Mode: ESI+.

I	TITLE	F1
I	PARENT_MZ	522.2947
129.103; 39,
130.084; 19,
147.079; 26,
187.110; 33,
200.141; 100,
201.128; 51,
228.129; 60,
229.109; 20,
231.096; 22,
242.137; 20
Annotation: Fragments with one fitting formula: 129.103 C6H13N2O+. RT = 197 s

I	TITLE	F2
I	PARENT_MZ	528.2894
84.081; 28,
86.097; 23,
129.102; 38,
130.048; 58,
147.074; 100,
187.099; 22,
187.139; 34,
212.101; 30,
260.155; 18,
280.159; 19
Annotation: Fragments with one fitting formula: 86.097 C5H12N+, 84.081 C5H10N+. RT = 206 s

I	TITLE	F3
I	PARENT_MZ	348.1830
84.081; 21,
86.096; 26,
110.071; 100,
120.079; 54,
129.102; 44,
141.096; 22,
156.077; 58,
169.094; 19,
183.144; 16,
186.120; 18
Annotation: Fragments with one fitting formula: 86.096 C5H12N+, 84.081 C5H10N+. RT = 211 s

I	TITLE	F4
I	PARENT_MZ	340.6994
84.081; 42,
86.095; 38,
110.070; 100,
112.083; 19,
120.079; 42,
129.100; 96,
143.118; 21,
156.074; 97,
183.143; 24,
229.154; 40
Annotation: Fragments with one fitting formula: 86.095 C5H12N+, 84.081 C5H10N+. RT = 213 s

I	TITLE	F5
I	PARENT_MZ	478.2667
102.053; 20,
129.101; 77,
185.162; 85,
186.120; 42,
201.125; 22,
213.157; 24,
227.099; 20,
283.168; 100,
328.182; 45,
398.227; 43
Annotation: Fragments with one fitting formula: 102.053 C4H8NO2+. RT = 215 s

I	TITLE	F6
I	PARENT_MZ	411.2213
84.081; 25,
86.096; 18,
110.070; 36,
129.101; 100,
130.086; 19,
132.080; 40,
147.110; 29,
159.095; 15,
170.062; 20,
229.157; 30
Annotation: Fragments with one fitting formula: 86.096 C5H12N+, 84.081 C5H10N+. RT = 216 s

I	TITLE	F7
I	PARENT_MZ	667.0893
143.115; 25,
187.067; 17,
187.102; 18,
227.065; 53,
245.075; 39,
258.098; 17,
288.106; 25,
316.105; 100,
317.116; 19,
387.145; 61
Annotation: No annotation. RT = 220 s

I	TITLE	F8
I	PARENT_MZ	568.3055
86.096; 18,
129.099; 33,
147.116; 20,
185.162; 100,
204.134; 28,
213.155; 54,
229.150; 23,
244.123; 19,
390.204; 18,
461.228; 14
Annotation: Fragments with one fitting formula: 86.096 C5H12N+. RT = 220 s

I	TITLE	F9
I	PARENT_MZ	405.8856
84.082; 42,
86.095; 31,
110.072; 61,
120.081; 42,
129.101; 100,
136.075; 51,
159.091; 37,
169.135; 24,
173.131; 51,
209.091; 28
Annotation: Fragments with one fitting formula: 86.095 C5H12N+, 84.082 C5H10N+. RT = 225 s

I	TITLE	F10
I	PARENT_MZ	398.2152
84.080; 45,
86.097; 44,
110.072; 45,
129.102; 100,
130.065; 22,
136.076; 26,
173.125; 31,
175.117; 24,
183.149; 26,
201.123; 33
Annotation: Fragments with one fitting formula: 130.065 C9H8N+, 86.097 C5H12N+, 84.080 C5H10N+. RT = 225 s

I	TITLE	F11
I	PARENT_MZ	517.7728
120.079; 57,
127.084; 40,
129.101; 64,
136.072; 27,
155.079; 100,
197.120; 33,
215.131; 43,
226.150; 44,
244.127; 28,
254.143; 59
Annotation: Not annotated. RT = 226 s

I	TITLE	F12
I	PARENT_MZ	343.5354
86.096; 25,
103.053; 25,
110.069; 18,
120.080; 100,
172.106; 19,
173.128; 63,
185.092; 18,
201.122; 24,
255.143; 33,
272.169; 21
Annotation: Fragments with one fitting formula: 86.096 C5H12N+. RT = 227 s

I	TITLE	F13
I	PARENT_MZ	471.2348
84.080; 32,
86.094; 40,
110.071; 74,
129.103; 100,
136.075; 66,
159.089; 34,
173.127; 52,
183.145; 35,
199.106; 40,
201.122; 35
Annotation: Fragments with one fitting formula: 84.080 C5H10N+. RT = 228 s

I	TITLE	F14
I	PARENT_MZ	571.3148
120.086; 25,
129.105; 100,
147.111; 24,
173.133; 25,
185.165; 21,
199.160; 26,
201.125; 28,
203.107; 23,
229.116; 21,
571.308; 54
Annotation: Fragments with one fitting formula: 173.133 C13H17+, 147.111 C6H15N2O2+. RT = 230 s

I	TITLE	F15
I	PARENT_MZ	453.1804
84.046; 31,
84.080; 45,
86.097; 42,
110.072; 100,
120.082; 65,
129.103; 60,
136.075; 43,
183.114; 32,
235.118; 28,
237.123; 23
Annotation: Fragments with one fitting formula: 86.097 C5H12N+, 84.080 C5H10N+, 84.046 C4H6NO+. RT = 233 s

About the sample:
Species: Mus musculus
Mass spectrometer: maXis
Material: duodenum
Method: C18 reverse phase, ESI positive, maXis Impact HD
Treatment: gavage of phenylalanocholic, leucocholic and tyrosocholic acid mix
Health: healthy
Background: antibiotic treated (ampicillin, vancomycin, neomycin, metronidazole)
Extract: methanol-water (7:3)
Data set: Antibiotic Mice All Tissue
